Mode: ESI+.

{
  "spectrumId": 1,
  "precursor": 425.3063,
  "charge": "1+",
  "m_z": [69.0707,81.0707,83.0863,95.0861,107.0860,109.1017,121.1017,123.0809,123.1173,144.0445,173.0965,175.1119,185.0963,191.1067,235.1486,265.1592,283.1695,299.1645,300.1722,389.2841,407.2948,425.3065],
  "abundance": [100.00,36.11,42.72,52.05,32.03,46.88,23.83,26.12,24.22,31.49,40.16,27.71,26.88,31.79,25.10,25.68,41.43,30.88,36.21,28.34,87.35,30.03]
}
Low-mass fragments fit 144.0445 C9H6NO+, 123.1173 C9H15+, 123.0809 C8H11O+, 121.1017 C9H13+, 109.1017 C8H13+, 107.0860 C8H11+, 95.0861 C7H11+. It comes off at 2812 s.

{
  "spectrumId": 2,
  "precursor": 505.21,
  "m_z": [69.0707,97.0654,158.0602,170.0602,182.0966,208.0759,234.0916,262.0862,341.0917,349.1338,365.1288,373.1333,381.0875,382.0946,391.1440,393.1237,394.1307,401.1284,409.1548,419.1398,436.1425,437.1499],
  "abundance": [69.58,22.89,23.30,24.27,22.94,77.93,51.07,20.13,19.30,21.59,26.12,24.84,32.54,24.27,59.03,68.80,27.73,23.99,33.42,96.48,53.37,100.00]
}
Low-mass fragments fit 97.0654 C6H9O+. It comes off at 2800 s.

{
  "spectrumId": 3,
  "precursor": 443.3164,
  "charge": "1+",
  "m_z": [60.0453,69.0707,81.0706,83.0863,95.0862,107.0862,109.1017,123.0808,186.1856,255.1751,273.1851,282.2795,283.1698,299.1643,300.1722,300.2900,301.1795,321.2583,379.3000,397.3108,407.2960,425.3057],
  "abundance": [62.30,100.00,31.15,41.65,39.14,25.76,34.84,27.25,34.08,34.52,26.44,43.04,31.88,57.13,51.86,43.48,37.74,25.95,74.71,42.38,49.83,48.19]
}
Low-mass fragments fit 123.0808 C8H11O+, 109.1017 C8H13+, 107.0862 C8H11+, 95.0862 C7H11+. It comes off at 2813 s.

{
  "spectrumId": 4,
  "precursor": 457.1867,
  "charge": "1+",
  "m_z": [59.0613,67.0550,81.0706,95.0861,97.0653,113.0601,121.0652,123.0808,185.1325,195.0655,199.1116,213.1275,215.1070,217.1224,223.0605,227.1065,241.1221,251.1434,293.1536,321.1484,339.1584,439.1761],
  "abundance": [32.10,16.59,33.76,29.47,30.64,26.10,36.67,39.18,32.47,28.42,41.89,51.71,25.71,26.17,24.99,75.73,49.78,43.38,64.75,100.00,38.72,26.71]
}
Low-mass fragments fit 123.0808 C8H11O+, 121.0652 C8H9O+, 113.0601 C6H9O2+, 97.0653 C6H9O+, 95.0861 C7H11+. It comes off at 2807 s.

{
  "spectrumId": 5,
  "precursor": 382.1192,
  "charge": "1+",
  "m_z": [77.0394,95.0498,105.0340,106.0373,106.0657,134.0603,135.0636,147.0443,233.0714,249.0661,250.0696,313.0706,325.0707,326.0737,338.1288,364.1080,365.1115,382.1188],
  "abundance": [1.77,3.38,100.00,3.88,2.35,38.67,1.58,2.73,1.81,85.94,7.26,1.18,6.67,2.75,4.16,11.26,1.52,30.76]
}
Unknown. It comes off at 2810 s.

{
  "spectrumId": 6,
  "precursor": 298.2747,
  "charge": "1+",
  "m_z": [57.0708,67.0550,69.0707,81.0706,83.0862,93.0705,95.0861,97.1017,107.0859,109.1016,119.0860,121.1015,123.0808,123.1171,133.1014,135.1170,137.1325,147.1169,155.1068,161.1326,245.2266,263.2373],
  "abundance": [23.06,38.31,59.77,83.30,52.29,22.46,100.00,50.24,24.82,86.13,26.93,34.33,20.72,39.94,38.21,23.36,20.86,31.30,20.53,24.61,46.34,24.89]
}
Low-mass fragments fit 155.1068 C9H15O2+, 137.1325 C10H17+, 123.1171 C9H15+, 109.1016 C8H13+, 97.1017 C7H13+, 95.0861 C7H11+, 93.0705 C7H9+. It comes off at 2810 s.

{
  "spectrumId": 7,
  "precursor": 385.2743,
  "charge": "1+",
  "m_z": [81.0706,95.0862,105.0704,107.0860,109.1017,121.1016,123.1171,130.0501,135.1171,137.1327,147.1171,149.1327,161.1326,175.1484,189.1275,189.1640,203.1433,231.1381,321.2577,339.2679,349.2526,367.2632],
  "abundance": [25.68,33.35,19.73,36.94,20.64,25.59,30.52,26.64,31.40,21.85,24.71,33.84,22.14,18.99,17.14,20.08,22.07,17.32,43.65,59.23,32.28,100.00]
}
Low-mass fragments fit 161.1326 C12H17+, 149.1327 C11H17+, 147.1171 C11H15+, 137.1327 C10H17+, 135.1171 C10H15+, 130.0501 C5H8NO3+, 123.1171 C9H15+, 121.1016 C9H13+, 109.1017 C8H13+, 107.0860 C8H11+, 105.0704 C8H9+, 95.0862 C7H11+. It comes off at 2804 s.

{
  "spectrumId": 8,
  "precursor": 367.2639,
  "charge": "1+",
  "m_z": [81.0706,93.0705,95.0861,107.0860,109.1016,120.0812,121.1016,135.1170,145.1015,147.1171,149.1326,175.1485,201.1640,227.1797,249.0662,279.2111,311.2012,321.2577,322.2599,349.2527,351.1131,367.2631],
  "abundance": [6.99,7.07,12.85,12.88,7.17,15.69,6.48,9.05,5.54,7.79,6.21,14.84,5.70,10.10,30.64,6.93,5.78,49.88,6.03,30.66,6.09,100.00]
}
Low-mass fragments fit 149.1326 C11H17+, 147.1171 C11H15+, 145.1015 C11H13+, 135.1170 C10H15+, 121.1016 C9H13+, 120.0812 C8H10N+, 109.1016 C8H13+, 107.0860 C8H11+, 95.0861 C7H11+, 93.0705 C7H9+. It comes off at 2805 s.

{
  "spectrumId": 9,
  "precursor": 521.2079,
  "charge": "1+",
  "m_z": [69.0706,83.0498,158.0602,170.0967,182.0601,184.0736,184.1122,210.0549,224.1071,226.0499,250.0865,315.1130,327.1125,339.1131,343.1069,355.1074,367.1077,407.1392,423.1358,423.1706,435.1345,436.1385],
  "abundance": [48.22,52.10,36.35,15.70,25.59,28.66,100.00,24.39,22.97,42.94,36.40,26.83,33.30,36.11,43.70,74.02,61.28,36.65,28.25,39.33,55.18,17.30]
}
Low-mass fragments fit 170.0967 C12H12N+. It comes off at 2799 s.

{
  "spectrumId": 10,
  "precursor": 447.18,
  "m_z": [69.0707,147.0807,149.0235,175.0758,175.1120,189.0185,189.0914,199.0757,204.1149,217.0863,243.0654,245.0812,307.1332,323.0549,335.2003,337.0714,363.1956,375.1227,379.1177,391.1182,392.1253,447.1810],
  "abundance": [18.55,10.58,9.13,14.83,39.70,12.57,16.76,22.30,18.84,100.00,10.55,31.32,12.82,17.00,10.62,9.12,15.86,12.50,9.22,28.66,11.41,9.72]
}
Likely calcium adduct ion: CaC18H33NO9+. It comes off at 2808 s.

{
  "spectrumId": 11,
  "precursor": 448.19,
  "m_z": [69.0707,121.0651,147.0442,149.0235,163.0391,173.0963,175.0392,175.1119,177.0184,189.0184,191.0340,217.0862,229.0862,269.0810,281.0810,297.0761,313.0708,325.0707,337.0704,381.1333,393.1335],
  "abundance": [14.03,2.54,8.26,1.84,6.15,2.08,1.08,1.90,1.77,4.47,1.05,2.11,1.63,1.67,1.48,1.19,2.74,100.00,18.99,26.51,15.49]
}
Unknown. It comes off at 2811 s.

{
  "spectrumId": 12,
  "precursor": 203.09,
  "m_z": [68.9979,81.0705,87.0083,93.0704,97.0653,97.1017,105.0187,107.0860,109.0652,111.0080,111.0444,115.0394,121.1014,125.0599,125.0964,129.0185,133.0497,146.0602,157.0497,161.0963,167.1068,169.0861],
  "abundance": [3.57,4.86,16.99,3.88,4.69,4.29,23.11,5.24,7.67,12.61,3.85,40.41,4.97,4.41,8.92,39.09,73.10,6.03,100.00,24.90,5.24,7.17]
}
Low-mass fragments fit 157.0497 C7H9O4+, 133.0497 C5H9O4+, 129.0185 C5H5O4+, 125.0964 C8H13O+, 115.0394 C5H7O3+, 109.0652 C7H9O+, 105.0187 C3H5O4+. It comes off at 2803 s.

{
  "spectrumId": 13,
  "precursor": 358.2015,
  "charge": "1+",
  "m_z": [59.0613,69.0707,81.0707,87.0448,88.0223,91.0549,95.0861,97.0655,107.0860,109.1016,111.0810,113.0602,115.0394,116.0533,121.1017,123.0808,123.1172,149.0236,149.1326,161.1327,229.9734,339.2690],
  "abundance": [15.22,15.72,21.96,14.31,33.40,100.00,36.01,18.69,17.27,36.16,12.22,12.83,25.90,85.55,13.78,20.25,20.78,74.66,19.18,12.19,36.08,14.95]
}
Low-mass fragments fit 161.1327 C12H17+, 149.1326 C11H17+, 123.1172 C9H15+, 123.0808 C8H11O+, 121.1017 C9H13+, 115.0394 C5H7O3+, 113.0602 C6H9O2+, 111.0810 C7H11O+, 109.1016 C8H13+, 107.0860 C8H11+, 95.0861 C7H11+, 91.0549 C7H7+. It comes off at 2813 s.

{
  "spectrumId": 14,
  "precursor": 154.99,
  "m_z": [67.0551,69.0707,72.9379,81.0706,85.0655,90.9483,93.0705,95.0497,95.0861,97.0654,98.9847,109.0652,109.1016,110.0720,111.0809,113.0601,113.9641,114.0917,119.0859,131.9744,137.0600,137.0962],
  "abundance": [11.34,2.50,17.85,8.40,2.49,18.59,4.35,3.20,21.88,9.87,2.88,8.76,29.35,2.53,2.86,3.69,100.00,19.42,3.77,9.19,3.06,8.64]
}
Unknown. It comes off at 2807 s.

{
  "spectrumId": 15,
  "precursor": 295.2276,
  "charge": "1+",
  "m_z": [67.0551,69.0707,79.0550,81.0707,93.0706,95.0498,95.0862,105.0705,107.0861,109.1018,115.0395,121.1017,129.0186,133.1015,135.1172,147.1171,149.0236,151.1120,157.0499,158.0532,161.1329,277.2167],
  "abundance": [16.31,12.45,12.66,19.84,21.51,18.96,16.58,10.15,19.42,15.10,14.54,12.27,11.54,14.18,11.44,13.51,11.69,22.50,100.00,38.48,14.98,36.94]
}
Low-mass fragments fit 161.1329 C12H17+, 151.1120 C10H15O+, 147.1171 C11H15+, 135.1172 C10H15+, 133.1015 C10H13+, 121.1017 C9H13+, 115.0395 C5H7O3+, 109.1018 C8H13+, 107.0861 C8H11+, 105.0705 C8H9+, 95.0862 C7H11+, 95.0498 C6H7O+. It comes off at 2808 s.

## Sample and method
Sample origin: Aspergillus terreus
Mass spectrometer: Q Exactive
Title: FAC-MS A terreus
